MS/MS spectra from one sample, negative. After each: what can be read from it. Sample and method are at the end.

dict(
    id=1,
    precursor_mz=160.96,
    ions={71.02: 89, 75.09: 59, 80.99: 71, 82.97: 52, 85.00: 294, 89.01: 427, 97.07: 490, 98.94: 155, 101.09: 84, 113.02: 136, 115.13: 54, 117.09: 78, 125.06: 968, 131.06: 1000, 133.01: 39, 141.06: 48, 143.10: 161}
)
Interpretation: Tentative composition C6H3Cl2O-. May be an in-source fragment. Elutes at 1.8 min. Collision energy 35.

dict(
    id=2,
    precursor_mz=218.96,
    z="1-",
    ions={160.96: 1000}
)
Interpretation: [M-H]- of C8H6Cl2O3; best candidate, uncertain: 2,4-Dichlorophenoxyacetic acid, O=C(O)COc1ccc(Cl)cc1Cl. Likely class: Benzene and substituted derivatives. Elutes at 1.8 min. Collision energy 35.
Candidates for C8H6Cl2O3 [M-H]-, with the chance of each: 2,4-Dichlorophenoxyacetic acid, O=C(O)COc1ccc(Cl)cc1Cl (66%) | 3,4-dichlorophenoxyacetic acid, O=C(O)COc1ccc(Cl)c(Cl)c1 (6%) | something else (28%)

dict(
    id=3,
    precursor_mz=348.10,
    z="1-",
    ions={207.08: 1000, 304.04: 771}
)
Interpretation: Tentatively Ampicillin, CC1(C)SC2C(NC(=O)C(N)c3ccccc3)C(=O)N2C1C(=O)O or a related isomer (C16H19N3O4S, [M-H]-). A better scan would help confirm this. Elutes at 1.8 min. Collision energy 35.
Candidates for C16H19N3O4S [M-H]-, with the chance of each: Ampicillin, CC1(C)SC2C(NC(=O)C(N)c3ccccc3)C(=O)N2C1C(=O)O (56%) | CC1(C)SC2CN(NC(=O)Cc3ccccc3)C(=O)N2C1C(=O)O (6%) | Penicillin T, CC1(C)SC2C(NC(=O)Cc3ccc(N)cc3)C(=O)N2C1C(=O)O (6%) | cephradine, CC1=C(C(=O)O)N2C(=O)C(NC(=O)C(N)C3=CCC=CC3)C2SC1 (4%) | something else (28%)

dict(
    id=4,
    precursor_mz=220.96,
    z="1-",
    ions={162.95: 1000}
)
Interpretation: The ion is C8H5Cl2O3-. What was isolated is the M+2 isotope of that ion. Elutes at 1.7 min. Collision energy 35.

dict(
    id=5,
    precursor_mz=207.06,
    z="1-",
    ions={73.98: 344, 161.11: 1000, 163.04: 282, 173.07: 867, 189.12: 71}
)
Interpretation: Tentative composition C10H11N2OS-. May be an in-source fragment. Elutes at 1.7 min. Collision energy 35.

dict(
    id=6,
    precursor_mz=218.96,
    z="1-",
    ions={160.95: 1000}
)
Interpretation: Tentative composition C8H5Cl2O3-. Elutes at 1.8 min. Collision energy 35.

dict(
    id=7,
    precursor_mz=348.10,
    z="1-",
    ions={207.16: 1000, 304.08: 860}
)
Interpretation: Tentative composition C16H18N3O4S-. A better scan would help confirm this. Elutes at 1.7 min. Collision energy 35.

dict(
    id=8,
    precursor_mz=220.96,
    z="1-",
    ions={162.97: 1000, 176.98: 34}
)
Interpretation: Tentatively 2,4-Dichlorophenoxyacetic acid, O=C(O)COc1ccc(Cl)cc1Cl or a related isomer (C8H6Cl2O3, [M-H]-). What was isolated is the M+2 isotope of that ion. Elutes at 1.8 min. Collision energy 35.

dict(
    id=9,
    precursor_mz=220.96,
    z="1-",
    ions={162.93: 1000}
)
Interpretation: The ion is C8H5Cl2O3-. What was isolated is the M+2 isotope of that ion. Elutes at 1.8 min. Collision energy 35.

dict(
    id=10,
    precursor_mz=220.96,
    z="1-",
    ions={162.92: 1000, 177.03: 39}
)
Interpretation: Tentative composition C8H5Cl2O3-. What was isolated is the M+2 isotope of that ion. Elutes at 1.8 min. Collision energy 35.

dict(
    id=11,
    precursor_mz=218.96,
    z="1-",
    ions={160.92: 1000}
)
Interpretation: The ion is C8H5Cl2O3-. A better scan would help confirm this. Elutes at 1.9 min. Collision energy 35.

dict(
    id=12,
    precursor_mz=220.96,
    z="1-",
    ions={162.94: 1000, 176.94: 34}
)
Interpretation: Tentative composition C8H5Cl2O3-. What was isolated is the M+2 isotope of that ion. Elutes at 1.9 min. Collision energy 35.

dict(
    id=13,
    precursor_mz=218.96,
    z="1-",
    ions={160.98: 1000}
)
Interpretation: Tentative composition C8H5Cl2O3-. Elutes at 1.8 min. Collision energy 35.

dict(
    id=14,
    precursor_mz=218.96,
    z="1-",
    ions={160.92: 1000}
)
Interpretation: The ion is C8H5Cl2O3-. A better scan would help confirm this. Elutes at 1.8 min. Collision energy 35.

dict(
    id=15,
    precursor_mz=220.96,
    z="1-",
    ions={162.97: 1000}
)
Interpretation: Tentative composition C8H5Cl2O3-. What was isolated is the M+2 isotope of that ion. Elutes at 1.8 min. Collision energy 35.

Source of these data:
Listed for the study as a whole: Jatropha curcas, blank sample
Acquired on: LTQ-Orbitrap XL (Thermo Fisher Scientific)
Sample metadata: isolate: KDRI2022_SE15_JC0004; dev stage: stage 4; organism: Jatropha curcas
Dataset: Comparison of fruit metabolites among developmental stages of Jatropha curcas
